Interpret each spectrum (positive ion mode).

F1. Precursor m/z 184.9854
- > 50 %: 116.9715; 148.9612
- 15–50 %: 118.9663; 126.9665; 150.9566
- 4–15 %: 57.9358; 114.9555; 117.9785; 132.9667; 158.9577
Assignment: Likely inorganic or metal-containing ion. Observed at 733 s.

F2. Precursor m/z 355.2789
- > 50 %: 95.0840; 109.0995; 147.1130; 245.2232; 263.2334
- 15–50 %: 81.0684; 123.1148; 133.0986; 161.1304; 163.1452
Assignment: Unassigned. Observed at 452 s.

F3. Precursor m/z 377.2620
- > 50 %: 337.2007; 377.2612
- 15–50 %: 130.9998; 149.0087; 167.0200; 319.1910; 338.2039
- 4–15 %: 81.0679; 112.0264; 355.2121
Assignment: The ion is C21H38NaO4+. This ion alone may not settle the call. Some main peaks are unassigned, so the spectrum may be mixed. Observed at 453 s.

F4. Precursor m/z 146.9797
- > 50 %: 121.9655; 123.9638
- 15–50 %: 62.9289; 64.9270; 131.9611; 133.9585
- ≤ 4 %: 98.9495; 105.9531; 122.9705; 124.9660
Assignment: Likely inorganic or metal-containing ion. Observed at 728 s.

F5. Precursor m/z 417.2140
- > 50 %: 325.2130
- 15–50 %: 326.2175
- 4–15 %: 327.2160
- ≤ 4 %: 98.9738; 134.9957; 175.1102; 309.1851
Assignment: Tentative formulas, best first: C19H34N2O6P+ (93% of fragment height). Observed at 491 s.

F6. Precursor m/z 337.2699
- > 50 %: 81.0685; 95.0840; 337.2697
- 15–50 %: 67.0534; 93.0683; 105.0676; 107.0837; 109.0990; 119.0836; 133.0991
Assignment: Tentatively the lipid MG 18:2 (C21H38O4, [M+H-H2O]+). Observed at 453 s.
Fragment ions: 337.2697 precursor | 133.0991 C10H13+ | 119.0836 C9H11+ | 109.0990 C8H13+ | 107.0837 C8H11+ | 105.0676 C8H9+ | 95.0840 C7H11+ | 93.0683 C7H9+ | 81.0685 C6H9+ | 67.0534 C5H7+

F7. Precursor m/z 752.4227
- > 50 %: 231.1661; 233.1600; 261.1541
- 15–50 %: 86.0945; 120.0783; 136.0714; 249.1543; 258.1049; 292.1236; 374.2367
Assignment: Small ions: 86.0945 C5H12N+. Commonly read as 86.0945 (leucine or isoleucine immonium), though other structures fit. Observed at 292 s.

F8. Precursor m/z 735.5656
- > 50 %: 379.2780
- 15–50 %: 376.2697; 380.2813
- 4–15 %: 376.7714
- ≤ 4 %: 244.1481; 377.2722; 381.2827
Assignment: Ion formula probably C42H80NaO8+. A better scan would help confirm this. Observed at 488 s.

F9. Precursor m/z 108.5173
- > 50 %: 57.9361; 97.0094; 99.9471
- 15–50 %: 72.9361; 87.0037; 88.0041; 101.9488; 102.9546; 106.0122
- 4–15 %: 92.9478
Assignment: Likely inorganic or metal-containing ion. A better scan would help confirm this. Observed at 734 s.

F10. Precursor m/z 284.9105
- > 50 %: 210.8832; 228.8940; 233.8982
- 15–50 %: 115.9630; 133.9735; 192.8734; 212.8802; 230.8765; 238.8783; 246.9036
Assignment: Likely inorganic or metal-containing ion. Observed at 655 s.

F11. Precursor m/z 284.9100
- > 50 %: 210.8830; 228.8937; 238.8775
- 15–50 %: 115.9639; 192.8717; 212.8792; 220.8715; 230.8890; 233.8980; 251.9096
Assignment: Likely inorganic or metal-containing ion. Observed at 621 s.

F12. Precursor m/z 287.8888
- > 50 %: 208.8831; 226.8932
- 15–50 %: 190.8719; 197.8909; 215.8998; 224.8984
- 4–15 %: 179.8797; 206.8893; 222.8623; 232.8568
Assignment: Likely inorganic or metal-containing ion. Observed at 740 s.

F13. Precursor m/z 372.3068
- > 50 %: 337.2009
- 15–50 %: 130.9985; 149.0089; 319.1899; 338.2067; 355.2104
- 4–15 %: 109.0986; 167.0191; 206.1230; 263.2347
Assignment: The ion is C21H42NO4+. A better scan would help confirm this. Some main peaks are unassigned, so the spectrum may be mixed. Observed at 461 s.

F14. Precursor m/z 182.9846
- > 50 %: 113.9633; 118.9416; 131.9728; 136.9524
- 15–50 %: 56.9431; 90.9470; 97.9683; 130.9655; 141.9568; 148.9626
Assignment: Likely inorganic or metal-containing ion. Observed at 741 s.

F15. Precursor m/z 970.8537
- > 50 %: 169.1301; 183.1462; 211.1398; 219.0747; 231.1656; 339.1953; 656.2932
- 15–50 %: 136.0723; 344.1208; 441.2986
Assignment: Unknown. Observed at 307 s.

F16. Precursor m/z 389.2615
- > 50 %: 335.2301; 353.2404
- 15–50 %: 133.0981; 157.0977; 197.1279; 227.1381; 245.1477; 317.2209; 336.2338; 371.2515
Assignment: Tentative formulas, best first: C19H37N2O6+ (73% of fragment height). Mass differences fit H2O to 371.2515, 2 H2O to 353.2404, 3 H2O to 335.2301. Observed at 293 s.

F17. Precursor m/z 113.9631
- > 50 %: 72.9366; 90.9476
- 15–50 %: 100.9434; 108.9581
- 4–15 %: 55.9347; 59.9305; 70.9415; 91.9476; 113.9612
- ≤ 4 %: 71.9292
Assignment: Likely inorganic or metal-containing ion. Observed at 738 s.

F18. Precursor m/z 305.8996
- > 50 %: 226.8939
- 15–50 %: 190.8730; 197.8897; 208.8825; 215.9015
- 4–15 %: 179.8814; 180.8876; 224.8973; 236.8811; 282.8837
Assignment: Likely inorganic or metal-containing ion. Observed at 738 s.

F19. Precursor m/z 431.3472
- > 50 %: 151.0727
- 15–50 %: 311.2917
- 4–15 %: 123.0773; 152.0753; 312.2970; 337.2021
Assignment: The ion is C28H47O3+. A better scan would help confirm this. Some main peaks are unassigned, so the spectrum may be mixed. Observed at 466 s.

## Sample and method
Sample origin: Mus musculus
Mass spectrometer: impact
Study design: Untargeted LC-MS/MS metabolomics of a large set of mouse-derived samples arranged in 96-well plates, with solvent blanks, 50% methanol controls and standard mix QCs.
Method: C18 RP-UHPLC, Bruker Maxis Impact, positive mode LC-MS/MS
Keywords: GNPS, Metabolomics, mus musculus
